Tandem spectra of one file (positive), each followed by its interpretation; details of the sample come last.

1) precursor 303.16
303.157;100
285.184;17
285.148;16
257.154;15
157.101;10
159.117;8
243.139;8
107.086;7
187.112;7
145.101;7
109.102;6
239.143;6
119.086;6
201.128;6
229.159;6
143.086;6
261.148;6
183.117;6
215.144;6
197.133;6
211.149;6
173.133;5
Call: Fragments with one fitting formula: 173.133 C13H17+, 159.117 C12H15+, 143.086 C11H11+, 119.086 C9H11+, 109.102 C8H13+, 107.086 C8H11+. Observed at 477 s.

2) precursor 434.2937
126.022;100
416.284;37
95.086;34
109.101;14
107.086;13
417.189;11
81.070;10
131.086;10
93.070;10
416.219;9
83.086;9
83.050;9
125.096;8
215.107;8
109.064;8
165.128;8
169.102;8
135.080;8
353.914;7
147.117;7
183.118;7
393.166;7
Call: Fragments with one fitting formula: 169.102 C13H13+, 165.128 C11H17O+, 147.117 C11H15+, 135.080 C9H11O+, 131.086 C10H11+, 125.096 C8H13O+, 109.101 C8H13+, 107.086 C8H11+, 95.086 C7H11+, 93.070 C7H9+, 83.086 C6H11+, 83.050 C5H7O+, 81.070 C6H9+. Observed at 477 s.

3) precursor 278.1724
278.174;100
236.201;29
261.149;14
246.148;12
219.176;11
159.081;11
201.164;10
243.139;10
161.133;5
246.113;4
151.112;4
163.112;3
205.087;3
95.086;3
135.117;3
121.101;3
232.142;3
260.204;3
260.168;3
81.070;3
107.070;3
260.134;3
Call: Fragments with one fitting formula: 151.112 C10H15O+, 135.117 C10H15+, 121.101 C9H13+, 107.070 C4H11O3+, 95.086 C7H11+, 81.070 C6H9+. Observed at 478 s.

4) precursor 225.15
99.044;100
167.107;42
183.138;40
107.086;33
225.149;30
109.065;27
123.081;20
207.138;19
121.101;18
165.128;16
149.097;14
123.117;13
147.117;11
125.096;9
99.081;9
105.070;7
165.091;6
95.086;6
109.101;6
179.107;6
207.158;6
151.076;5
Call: Fragments with one fitting formula: 165.128 C11H17O+, 149.097 C10H13O+, 147.117 C11H15+, 125.096 C8H13O+, 123.117 C9H15+, 123.081 C8H11O+, 121.101 C9H13+, 109.101 C8H13+, 109.065 C7H9O+, 107.086 C8H11+, 105.070 C8H9+, 99.081 C6H11O+, 99.044 C5H7O2+, 95.086 C7H11+. Observed at 479 s.

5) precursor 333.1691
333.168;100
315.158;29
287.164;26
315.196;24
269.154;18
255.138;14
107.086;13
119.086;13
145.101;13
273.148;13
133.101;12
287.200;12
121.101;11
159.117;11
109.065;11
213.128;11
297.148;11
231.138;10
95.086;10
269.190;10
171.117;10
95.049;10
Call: Fragments with one fitting formula: 171.117 C13H15+, 159.117 C12H15+, 121.101 C9H13+, 119.086 C9H11+, 109.065 C7H9O+, 107.086 C8H11+, 95.086 C7H11+, 95.049 C6H7O+. Observed at 480 s.

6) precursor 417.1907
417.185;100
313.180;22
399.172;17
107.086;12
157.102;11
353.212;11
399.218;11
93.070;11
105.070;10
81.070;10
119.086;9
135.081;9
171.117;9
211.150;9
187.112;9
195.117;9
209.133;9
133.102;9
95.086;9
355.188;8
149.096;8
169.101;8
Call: Fragments with one fitting formula: 171.117 C13H15+, 169.101 C13H13+, 135.081 C9H11O+, 119.086 C9H11+, 107.086 C8H11+, 105.070 C8H9+, 95.086 C7H11+, 93.070 C7H9+, 81.070 C6H9+. Observed at 481 s.

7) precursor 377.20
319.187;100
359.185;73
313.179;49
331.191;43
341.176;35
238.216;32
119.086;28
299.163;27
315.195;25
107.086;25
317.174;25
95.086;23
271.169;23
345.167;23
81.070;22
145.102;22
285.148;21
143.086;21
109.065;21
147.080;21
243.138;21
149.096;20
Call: Fragments with one fitting formula: 149.096 C10H13O+, 143.086 C11H11+, 119.086 C9H11+, 109.065 C7H9O+, 107.086 C8H11+, 95.086 C7H11+, 81.070 C6H9+. Observed at 482 s.

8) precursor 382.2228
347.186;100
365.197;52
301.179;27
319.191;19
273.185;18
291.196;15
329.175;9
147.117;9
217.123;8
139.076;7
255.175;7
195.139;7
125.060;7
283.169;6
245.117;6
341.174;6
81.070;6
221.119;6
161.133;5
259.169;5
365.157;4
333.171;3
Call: Fragments with one fitting formula: 161.133 C12H17+, 147.117 C11H15+, 139.076 C8H11O2+, 125.060 C7H9O2+, 81.070 C6H9+. Observed at 483 s.

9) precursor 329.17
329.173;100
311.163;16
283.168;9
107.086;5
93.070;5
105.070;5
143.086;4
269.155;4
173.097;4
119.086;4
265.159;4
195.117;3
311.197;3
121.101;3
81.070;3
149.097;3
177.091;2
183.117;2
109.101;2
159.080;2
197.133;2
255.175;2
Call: Fragments with one fitting formula: 149.097 C10H13O+, 143.086 C11H11+, 121.101 C9H13+, 119.086 C9H11+, 109.101 C8H13+, 107.086 C8H11+, 105.070 C8H9+, 93.070 C7H9+, 81.070 C6H9+. Observed at 484 s.

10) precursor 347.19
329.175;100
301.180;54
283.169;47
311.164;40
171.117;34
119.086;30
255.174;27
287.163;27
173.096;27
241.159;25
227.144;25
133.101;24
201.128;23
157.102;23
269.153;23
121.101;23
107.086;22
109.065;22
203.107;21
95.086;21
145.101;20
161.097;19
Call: Probably not a sample metabolite as such: calcium adduct ion, CaC16H34NO2Cl+. (p = 0.64). Observed at 486 s.

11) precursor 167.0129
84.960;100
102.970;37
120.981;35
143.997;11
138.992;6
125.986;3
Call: Likely inorganic or metal-containing ion. (p = 0.80). Observed at 486 s.

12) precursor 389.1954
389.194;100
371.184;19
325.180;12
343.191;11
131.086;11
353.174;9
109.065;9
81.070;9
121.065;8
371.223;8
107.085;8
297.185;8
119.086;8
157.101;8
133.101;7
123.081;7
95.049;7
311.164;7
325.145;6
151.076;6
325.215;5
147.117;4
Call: Fragments with one fitting formula: 147.117 C11H15+, 131.086 C10H11+, 123.081 C8H11O+, 121.065 C8H9O+, 119.086 C9H11+, 109.065 C7H9O+, 107.085 C8H11+, 95.049 C6H7O+, 81.070 C6H9+. Observed at 487 s.

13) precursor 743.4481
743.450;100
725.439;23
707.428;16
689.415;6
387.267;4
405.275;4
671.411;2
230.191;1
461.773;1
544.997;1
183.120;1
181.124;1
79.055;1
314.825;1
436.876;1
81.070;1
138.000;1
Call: No confident match or formula. Observed at 488 s.

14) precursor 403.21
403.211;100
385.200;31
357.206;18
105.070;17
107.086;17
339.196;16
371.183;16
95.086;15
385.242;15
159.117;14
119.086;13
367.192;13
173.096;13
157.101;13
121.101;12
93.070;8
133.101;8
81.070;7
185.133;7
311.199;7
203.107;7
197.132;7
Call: Fragments with one fitting formula: 159.117 C12H15+, 121.101 C9H13+, 119.086 C9H11+, 107.086 C8H11+, 105.070 C8H9+, 95.086 C7H11+, 93.070 C7H9+, 81.070 C6H9+. Observed at 489 s.

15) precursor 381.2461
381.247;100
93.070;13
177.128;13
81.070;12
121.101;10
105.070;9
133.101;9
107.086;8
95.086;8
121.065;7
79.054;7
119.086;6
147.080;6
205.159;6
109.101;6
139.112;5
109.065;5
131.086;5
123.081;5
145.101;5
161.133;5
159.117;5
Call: Fragments with one fitting formula: 161.133 C12H17+, 159.117 C12H15+, 139.112 C9H15O+, 131.086 C10H11+, 123.081 C8H11O+, 121.101 C9H13+, 121.065 C8H9O+, 119.086 C9H11+, 109.101 C8H13+, 109.065 C7H9O+, 107.086 C8H11+, 105.070 C8H9+, 95.086 C7H11+, 93.070 C7H9+, 81.070 C6H9+, 79.054 C6H7+. Observed at 492 s.

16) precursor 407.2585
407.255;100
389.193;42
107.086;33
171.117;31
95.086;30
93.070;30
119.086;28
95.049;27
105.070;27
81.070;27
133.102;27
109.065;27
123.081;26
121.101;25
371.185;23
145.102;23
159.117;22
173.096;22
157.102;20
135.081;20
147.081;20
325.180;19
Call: Fragments with one fitting formula: 171.117 C13H15+, 159.117 C12H15+, 135.081 C9H11O+, 123.081 C8H11O+, 121.101 C9H13+, 119.086 C9H11+, 109.065 C7H9O+, 107.086 C8H11+, 105.070 C8H9+, 95.086 C7H11+, 95.049 C6H7O+, 93.070 C7H9+, 81.070 C6H9+. Observed at 493 s.

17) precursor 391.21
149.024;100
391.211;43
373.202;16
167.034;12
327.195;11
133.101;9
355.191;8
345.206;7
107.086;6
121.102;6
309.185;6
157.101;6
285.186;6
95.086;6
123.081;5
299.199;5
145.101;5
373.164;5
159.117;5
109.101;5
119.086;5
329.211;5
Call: Fragments with one fitting formula: 159.117 C12H15+, 123.081 C8H11O+, 121.102 C9H13+, 107.086 C8H11+, 95.086 C7H11+. Observed at 493 s.

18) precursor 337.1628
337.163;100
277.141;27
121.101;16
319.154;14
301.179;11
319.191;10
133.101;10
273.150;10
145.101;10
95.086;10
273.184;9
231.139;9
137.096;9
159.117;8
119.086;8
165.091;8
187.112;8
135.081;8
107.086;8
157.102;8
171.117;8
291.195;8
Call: Fragments with one fitting formula: 171.117 C13H15+, 159.117 C12H15+, 137.096 C9H13O+, 135.081 C9H11O+, 121.101 C9H13+, 119.086 C9H11+, 107.086 C8H11+, 95.086 C7H11+. Observed at 495 s.

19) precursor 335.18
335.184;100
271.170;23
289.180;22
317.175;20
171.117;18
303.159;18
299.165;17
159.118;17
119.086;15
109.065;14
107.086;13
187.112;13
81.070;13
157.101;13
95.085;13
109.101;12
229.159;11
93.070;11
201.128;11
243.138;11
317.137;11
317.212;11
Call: Probably not a sample metabolite as such: calcium adduct ion, CaC14H33NO3S+. (p = 0.58). Observed at 495 s.

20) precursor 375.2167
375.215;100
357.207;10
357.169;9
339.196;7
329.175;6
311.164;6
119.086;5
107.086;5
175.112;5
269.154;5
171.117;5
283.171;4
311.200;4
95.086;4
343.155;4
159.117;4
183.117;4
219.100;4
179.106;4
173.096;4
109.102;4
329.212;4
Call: Fragments with one fitting formula: 171.117 C13H15+, 159.117 C12H15+, 119.086 C9H11+, 109.102 C8H13+, 107.086 C8H11+, 95.086 C7H11+. Observed at 496 s.

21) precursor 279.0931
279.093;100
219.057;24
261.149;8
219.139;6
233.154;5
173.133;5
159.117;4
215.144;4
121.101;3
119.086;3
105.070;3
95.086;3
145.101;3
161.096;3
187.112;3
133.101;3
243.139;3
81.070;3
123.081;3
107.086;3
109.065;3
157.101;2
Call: Fragments with one fitting formula: 109.065 C7H9O+. Observed at 500 s.

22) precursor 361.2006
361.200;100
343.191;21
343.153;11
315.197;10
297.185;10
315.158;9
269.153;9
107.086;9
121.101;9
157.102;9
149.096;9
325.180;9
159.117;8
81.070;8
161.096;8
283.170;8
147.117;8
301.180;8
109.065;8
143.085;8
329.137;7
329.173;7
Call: Fragments with one fitting formula: 159.117 C12H15+, 149.096 C10H13O+, 147.117 C11H15+, 143.085 C11H11+, 121.101 C9H13+, 109.065 C7H9O+, 107.086 C8H11+, 81.070 C6H9+. Observed at 502 s.

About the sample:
Source given for the study: environmental samples
Mass spectrometer: Q Exactive
Sample metadata: method: C18 reverse phase, positive ESI, Q Exactive; material: seawater dissolved organic matter; extract: PPL solid-phase extraction, methanol elution; latitude and longitude as deposited: 34.85 N, 121.46 W
Dataset: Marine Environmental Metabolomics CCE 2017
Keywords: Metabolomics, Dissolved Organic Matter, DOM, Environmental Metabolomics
